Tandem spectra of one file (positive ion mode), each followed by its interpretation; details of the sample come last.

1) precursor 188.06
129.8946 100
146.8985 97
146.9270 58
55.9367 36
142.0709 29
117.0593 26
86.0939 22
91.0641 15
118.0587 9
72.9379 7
Reads as inorganic or metal-containing ion. Retention 7.8 min.

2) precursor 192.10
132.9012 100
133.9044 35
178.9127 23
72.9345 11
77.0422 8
Reads as inorganic or metal-containing ion. A better scan would help confirm this. Retention 7.7 min.

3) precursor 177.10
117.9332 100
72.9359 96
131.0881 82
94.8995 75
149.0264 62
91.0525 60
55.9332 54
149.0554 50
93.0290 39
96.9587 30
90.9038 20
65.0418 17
Reads as inorganic or metal-containing ion. A better scan would help confirm this. Retention 7.8 min.

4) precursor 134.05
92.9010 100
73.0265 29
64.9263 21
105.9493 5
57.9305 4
Reads as inorganic or metal-containing ion. A better scan would help confirm this. Retention 7.7 min.

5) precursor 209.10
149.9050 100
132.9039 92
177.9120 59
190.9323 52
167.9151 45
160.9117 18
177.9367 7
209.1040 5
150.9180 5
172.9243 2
Reads as inorganic or metal-containing ion. Retention 7.8 min.

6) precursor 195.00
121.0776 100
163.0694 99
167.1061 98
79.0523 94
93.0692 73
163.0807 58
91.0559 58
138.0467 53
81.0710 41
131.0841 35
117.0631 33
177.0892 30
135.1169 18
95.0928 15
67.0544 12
No confident formula. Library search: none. Retention 7.8 min.

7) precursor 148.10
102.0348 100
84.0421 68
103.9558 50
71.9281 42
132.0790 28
Reads as inorganic or metal-containing ion. A better scan would help confirm this. Retention 7.7 min.

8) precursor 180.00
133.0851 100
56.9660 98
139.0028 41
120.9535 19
Reads as inorganic or metal-containing ion. A better scan would help confirm this. Retention 7.8 min.

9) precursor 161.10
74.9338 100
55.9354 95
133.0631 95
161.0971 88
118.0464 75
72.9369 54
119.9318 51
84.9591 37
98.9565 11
Reads as inorganic or metal-containing ion. A better scan would help confirm this. Retention 7.7 min.

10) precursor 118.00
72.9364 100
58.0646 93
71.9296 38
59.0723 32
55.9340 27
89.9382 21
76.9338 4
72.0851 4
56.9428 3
Reads as inorganic or metal-containing ion. Retention 7.8 min.

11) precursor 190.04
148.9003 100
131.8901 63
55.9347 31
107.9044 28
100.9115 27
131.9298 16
Reads as inorganic or metal-containing ion. A better scan would help confirm this. Retention 7.7 min.

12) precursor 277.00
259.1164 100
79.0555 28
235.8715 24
Reads as inorganic or metal-containing ion. A better scan would help confirm this. Retention 7.8 min.

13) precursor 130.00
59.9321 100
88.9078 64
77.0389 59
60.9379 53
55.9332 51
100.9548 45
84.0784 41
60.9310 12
Reads as inorganic or metal-containing ion. Retention 7.8 min.

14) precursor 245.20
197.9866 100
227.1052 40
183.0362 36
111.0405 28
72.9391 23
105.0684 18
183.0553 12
Reads as inorganic or metal-containing ion. A better scan would help confirm this. Retention 7.8 min.

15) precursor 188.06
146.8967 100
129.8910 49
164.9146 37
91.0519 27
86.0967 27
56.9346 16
Reads as inorganic or metal-containing ion. Retention 7.7 min.

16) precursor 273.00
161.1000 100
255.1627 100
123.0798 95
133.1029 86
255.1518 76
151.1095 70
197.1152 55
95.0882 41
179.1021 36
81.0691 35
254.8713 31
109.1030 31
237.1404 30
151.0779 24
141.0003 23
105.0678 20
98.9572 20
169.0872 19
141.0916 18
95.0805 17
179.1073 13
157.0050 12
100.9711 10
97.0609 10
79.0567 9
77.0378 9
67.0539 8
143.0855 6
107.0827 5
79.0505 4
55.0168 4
Low-mass fragments fit 67.0539 C5H7+. No confident formula. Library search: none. Retention 7.8 min.

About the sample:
Sample origin: Mus musculus
MS platform: ABI Sciex 5600 TripleTOF
Treatment: none (chow diet)
Material: serum
Genotype: Ahr heterozygous (Ahr+/-)
Run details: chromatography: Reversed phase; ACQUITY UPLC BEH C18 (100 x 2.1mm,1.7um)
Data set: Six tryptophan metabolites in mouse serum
